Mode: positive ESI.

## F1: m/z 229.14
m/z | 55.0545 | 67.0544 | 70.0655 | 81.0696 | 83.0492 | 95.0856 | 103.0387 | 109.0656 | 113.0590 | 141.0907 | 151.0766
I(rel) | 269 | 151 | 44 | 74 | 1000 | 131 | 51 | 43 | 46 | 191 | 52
No confident formula. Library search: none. Retention 227 s.

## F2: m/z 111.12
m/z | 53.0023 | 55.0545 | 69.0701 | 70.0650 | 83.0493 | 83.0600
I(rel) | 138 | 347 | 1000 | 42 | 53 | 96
No confident formula. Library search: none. Retention 228 s.

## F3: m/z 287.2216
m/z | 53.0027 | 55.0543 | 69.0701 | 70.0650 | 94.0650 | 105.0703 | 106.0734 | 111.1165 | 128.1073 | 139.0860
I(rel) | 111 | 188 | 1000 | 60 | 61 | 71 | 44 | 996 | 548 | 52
By mass alone: 111.1165 C8H15+, 94.0650 C6H8N+, 70.0650 C4H8N+, 69.0701 C5H9+, 55.0543 C4H7+. No confident formula. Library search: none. Retention 228 s.

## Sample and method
Species: Homo sapiens
Instrument: Q Exactive
Run details: method: pHILIC, Q Exactive, positive mode MS/MS; extract: chloroform/methanol/water (1:3:1); smoking: Smoker; material: urine; clinical group: resistant hypertension patients
Title: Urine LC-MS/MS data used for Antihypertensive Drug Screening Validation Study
